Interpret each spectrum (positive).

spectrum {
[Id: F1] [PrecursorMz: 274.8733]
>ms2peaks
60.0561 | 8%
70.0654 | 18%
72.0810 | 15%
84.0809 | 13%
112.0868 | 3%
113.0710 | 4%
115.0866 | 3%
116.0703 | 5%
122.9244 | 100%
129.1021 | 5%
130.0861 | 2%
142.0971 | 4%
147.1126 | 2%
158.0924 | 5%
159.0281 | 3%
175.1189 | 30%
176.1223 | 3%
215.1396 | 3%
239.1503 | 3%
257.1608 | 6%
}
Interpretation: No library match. No confident formula. Small ions: 72.0810 C4H10N+, 70.0654 C4H8N+. Often a marker: 70.0654 (proline immonium); isomers are possible. Eluted at 0.3 min.

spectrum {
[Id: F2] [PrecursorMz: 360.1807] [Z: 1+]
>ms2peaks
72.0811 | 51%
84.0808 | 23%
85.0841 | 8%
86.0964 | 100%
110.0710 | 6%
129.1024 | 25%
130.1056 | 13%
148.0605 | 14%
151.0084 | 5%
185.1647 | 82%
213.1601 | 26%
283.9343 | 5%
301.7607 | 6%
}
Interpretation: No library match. No confident formula. Small ions: 148.0605 C5H10NO4+, 129.1024 C6H13N2O+, 110.0710 C5H8N3+, 86.0964 C5H12N+, 84.0808 C5H10N+, 72.0811 C4H10N+. Often a marker: 86.0964 (leucine or isoleucine immonium), 84.0808 (lysine or pipecolate immonium); isomers are possible. Eluted at 0.6 min.

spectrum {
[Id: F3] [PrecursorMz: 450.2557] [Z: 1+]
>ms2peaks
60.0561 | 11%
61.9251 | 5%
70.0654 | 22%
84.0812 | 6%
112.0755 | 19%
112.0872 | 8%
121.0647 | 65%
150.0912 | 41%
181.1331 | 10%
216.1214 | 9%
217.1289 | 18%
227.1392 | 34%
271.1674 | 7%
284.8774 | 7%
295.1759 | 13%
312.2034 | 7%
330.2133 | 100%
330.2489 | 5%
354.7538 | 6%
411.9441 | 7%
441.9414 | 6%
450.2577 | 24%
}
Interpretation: Tentative composition C17H33N9NaO4+. Another ion of the same compound would help confirm this. (p = 0.58). Eluted at 0.7 min.
Assigned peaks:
  70.0654 = C4H8N+
  84.0812 = C5H10N+
  112.0755 = C6H10NO+
  112.0872 = C5H10N3+
  121.0647 = C8H9O+
  150.0912 = C9H12NO+
  181.1331 = C10H17N2O+
  217.1289 = C8H17N4O3+
  227.1392 = C11H19N2O3+
  295.1759 = C14H23N4O3+ (loss of C3H10N5NaO)
  312.2034 = C14H26N5O3+ (loss of C3H7N4NaO)
  450.2577 = C17H33N9NaO4+ (precursor)

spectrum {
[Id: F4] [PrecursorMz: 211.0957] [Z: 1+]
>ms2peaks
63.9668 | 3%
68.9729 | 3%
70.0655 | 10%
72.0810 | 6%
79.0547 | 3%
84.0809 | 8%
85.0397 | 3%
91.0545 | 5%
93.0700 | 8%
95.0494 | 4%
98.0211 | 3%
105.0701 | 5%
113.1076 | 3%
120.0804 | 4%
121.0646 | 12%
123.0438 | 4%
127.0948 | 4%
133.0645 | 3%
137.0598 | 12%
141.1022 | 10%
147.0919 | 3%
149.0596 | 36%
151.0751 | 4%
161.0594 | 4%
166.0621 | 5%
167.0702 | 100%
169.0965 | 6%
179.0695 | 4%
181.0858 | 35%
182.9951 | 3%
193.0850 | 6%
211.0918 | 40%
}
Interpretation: Tentative composition C11H15O4+. This scan alone may not settle the call. (p = 0.76). Eluted at 0.7 min.
Assigned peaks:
  91.0545 = C7H7+ (loss of C4H8O4)
  93.0700 = C7H9+ (loss of C4H6O4)
  105.0701 = C8H9+ (loss of C3H6O4)
  121.0646 = C8H9O+ (loss of C3H6O3)
  123.0438 = C7H7O2+ (loss of C4H8O2)
  137.0598 = C8H9O2+ (loss of C3H6O2)
  149.0596 = C9H9O2+ (loss of C2H6O2)
  167.0702 = C9H11O3+ (loss of C2H4O)
  179.0695 = C10H11O3+ (loss of CH4O)
  181.0858 = C10H13O3+ (loss of CH2O)
  193.0850 = C11H13O3+ (loss of H2O)

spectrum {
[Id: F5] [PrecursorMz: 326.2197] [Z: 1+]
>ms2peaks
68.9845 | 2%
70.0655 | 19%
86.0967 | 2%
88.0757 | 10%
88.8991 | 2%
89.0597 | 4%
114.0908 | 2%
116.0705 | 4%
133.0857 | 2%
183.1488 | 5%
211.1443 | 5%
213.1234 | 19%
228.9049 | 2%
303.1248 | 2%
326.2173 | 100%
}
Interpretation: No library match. No confident formula. Small ions: 133.0857 C6H13O3+, 116.0705 C5H10NO2+, 89.0597 C4H9O2+, 88.0757 C4H10NO+, 86.0967 C5H12N+, 70.0655 C4H8N+. Often a marker: 89.0597 (polyethylene glycol unit), 70.0655 (proline immonium); isomers are possible. Eluted at 0.8 min.

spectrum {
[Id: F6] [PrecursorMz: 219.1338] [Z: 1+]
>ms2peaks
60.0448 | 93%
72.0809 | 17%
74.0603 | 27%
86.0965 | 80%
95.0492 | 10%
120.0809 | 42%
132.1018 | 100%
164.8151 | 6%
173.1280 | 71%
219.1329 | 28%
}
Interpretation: Ion C9H19N2O4+, likely [M+H]+ of C9H18N2O4; structure open. (p = 0.97). Eluted at 0.9 min.
Ranked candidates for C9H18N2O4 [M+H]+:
  Serylleucine, CC(C)CC(NC(=O)C(N)CO)C(=O)O, p=0.30
  Ser-Ile, CCC(C)C(NC(=O)C(N)CO)C(=O)O, p=0.13
  other, p=0.57
Assigned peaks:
  60.0448 = C2H6NO+ (loss of C7H13NO3)
  72.0809 = C4H10N+ (loss of C5H9NO4)
  74.0603 = C3H8NO+ (loss of C6H11NO3)
  86.0965 = C5H12N+ (loss of C4H7NO4)
  95.0492 = C6H7O+ (loss of C3H12N2O3)
  120.0809 = C8H10N+ (loss of CH9NO4)
  132.1018 = C6H14NO2+ (loss of C3H5NO2)
  173.1280 = C8H17N2O2+ (loss of CH2O2)
  219.1329 = C9H19N2O4+ (precursor)

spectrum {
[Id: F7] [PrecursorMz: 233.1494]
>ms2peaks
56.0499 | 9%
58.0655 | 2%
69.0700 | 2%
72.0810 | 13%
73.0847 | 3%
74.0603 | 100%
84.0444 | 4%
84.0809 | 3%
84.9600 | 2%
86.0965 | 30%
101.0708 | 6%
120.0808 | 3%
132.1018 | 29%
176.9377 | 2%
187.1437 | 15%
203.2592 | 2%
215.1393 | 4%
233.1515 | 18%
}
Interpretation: Ion C10H21N2O4+, likely [M+H]+ of C10H20N2O4; structure open. (p = 0.98). Eluted at 1.0 min.
Ranked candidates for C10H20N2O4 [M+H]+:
  Threonylleucine, CC(C)CC(NC(=O)C(N)C(C)O)C(=O)O, p=0.30
  Thr-Ile, CCC(C)C(NC(=O)C(N)C(C)O)C(=O)O, p=0.10
  other, p=0.60
Assigned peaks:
  56.0499 = C3H6N+ (loss of C7H15NO4)
  72.0810 = C4H10N+ (loss of C6H11NO4)
  74.0603 = C3H8NO+ (loss of C7H13NO3)
  86.0965 = C5H12N+ (loss of C5H9NO4)
  101.0708 = C4H9N2O+ (loss of C6H12O3)
  132.1018 = C6H14NO2+ (loss of C4H7NO2)
  187.1437 = C9H19N2O2+ (loss of CH2O2)
  215.1393 = C10H19N2O3+ (loss of H2O)
  233.1515 = C10H21N2O4+ (precursor)

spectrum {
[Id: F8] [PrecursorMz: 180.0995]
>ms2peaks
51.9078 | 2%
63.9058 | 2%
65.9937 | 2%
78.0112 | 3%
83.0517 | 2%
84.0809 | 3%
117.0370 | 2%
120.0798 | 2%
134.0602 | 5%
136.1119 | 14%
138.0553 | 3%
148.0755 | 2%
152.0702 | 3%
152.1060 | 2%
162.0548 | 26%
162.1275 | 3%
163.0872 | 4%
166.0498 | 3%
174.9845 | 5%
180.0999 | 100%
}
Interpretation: Tentative composition C8H15NNaO2+. Another ion of the same compound would help confirm this. Eluted at 1.0 min.

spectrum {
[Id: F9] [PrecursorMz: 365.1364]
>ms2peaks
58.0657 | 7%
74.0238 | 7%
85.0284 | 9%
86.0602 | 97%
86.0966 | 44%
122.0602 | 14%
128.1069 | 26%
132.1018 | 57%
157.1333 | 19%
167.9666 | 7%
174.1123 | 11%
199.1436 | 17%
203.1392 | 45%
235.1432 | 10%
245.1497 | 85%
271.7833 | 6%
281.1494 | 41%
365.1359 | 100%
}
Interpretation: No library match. No confident formula. Small ions: 174.1123 C8H16NO3+, 157.1333 C8H17N2O+, 132.1018 C6H14NO2+, 128.1069 C7H14NO+, 122.0602 C7H8NO+, 86.0966 C5H12N+, 86.0602 C4H8NO+, 85.0284 C4H5O2+, 74.0238 C2H4NO2+. Often a marker: 86.0966 (leucine or isoleucine immonium); isomers are possible. Eluted at 1.1 min.

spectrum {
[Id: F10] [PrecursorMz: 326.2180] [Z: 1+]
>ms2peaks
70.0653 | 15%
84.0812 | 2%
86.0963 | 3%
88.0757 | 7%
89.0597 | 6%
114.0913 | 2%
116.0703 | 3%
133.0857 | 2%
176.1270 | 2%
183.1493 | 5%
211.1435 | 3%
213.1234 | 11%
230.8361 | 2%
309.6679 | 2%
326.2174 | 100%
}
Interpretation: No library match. No confident formula. Small ions: 133.0857 C6H13O3+, 116.0703 C5H10NO2+, 114.0913 C6H12NO+, 89.0597 C4H9O2+, 88.0757 C4H10NO+, 86.0963 C5H12N+, 84.0812 C5H10N+, 70.0653 C4H8N+. Often a marker: 89.0597 (polyethylene glycol unit), 86.0963 (leucine or isoleucine immonium), 70.0653 (proline immonium); isomers are possible. Eluted at 1.1 min.

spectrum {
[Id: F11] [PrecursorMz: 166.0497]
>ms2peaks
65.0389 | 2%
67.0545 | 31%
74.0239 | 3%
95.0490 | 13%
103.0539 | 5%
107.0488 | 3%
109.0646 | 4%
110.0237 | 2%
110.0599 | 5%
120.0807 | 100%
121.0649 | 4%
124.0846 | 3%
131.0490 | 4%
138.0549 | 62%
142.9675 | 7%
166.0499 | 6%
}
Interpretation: Ion formula C8H8NO3+; adduct and structure open. (p = 0.99). Eluted at 1.2 min.
Assigned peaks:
  67.0545 = C5H7+ (loss of C3HNO3)
  95.0490 = C6H7O+ (loss of C2HNO2)
  110.0599 = C6H8NO+ (loss of C2O2)
  138.0549 = C7H8NO2+ (loss of CO)
  166.0499 = C8H8NO3+ (precursor)

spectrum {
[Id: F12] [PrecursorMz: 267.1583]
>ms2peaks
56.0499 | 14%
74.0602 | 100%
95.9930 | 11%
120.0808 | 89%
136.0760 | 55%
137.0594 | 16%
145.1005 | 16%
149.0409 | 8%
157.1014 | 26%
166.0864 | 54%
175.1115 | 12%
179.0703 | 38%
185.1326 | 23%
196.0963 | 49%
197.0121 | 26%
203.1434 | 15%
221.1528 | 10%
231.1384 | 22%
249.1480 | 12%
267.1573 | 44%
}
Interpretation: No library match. No confident formula. Precursor loses H2O to 249.1480, CH2O2 to 221.1528, CH2O2 + H2O to 203.1434. Small ions: 120.0808 C8H10N+, 74.0602 C3H8NO+, 56.0499 C3H6N+. Often a marker: 120.0808 (phenylalanine immonium); isomers are possible. Eluted at 1.3 min.

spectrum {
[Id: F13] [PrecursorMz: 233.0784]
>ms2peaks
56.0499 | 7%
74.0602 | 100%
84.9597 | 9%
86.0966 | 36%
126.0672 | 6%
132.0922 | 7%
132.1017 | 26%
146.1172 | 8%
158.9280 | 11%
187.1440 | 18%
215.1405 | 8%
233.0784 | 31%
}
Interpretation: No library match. No confident formula. Small ions: 86.0966 C5H12N+, 74.0602 C3H8NO+, 56.0499 C3H6N+. Often a marker: 86.0966 (leucine or isoleucine immonium); isomers are possible. Eluted at 1.6 min.

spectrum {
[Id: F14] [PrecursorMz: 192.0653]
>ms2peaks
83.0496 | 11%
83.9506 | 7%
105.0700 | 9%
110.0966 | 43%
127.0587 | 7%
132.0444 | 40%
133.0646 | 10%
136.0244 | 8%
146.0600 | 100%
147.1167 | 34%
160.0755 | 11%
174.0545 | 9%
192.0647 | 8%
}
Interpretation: Tentative composition C10H10NO3+. (p = 0.70). Eluted at 1.6 min.
Ranked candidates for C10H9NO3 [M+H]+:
  5-hydroxyindole-3-acetic acid, O=C(O)Cc1c[nH]c2ccc(O)cc12, p=0.26
  other, p=0.74
Assigned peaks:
  83.0496 = C5H7O+ (loss of C5H3NO2)
  105.0700 = C8H9+ (loss of C2HNO3)
  132.0444 = C8H6NO+ (loss of C2H4O2)
  133.0646 = C9H9O+ (loss of CHNO2)
  146.0600 = C9H8NO+ (loss of CH2O2)
  174.0545 = C10H8NO2+ (loss of H2O)
  192.0647 = C10H10NO3+ (precursor)

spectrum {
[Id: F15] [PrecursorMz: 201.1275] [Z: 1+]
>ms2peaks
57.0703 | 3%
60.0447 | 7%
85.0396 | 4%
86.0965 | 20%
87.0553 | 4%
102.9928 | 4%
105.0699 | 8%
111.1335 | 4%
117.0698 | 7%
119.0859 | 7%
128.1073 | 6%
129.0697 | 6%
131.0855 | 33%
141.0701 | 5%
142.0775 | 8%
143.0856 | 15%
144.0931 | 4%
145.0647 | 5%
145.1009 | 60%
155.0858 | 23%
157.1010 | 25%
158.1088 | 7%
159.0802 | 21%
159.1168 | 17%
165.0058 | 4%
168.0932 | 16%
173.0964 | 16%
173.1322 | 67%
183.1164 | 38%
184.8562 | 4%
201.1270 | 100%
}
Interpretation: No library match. No confident formula. Precursor loses H2O to 183.1164, CO to 173.1322, C3H6 to 159.0802, C2H6O to 155.0858. Small ions: 173.1322 C13H17+, 159.1168 C12H15+, 157.1010 C12H13+, 155.0858 C12H11+, 145.1009 C11H13+, 143.0856 C11H11+, 141.0701 C11H9+, 131.0855 C10H11+, 129.0697 C10H9+, 119.0859 C9H11+, 117.0698 C9H9+, 105.0699 C8H9+, 57.0703 C4H9+. Eluted at 1.8 min.

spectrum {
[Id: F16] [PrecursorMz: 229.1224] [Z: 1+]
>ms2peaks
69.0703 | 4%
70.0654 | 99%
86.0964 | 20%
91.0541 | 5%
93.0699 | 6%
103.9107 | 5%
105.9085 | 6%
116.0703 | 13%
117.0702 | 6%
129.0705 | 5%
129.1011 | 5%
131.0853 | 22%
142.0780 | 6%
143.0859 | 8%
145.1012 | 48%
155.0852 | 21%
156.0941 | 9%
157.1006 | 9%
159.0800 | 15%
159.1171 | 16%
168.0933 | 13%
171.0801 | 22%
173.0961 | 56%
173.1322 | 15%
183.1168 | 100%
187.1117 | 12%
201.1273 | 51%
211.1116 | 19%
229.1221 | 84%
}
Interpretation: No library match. No confident formula. Precursor loses H2O to 211.1116, CO to 201.1273, C2H2O to 187.1117, CH2O2 to 183.1168. Small ions: 173.1322 C13H17+, 171.0801 C12H11O+, 159.1171 C12H15+, 159.0800 C11H11O+, 155.0852 C12H11+, 145.1012 C11H13+, 143.0859 C11H11+, 131.0853 C10H11+, 117.0702 C9H9+, 93.0699 C7H9+, 86.0964 C5H12N+, 70.0654 C4H8N+. Often a marker: 86.0964 (leucine or isoleucine immonium), 70.0654 (proline immonium); isomers are possible. Eluted at 1.8 min.

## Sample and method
Source given for the study: environmental samples
MS platform: Q Exactive
Run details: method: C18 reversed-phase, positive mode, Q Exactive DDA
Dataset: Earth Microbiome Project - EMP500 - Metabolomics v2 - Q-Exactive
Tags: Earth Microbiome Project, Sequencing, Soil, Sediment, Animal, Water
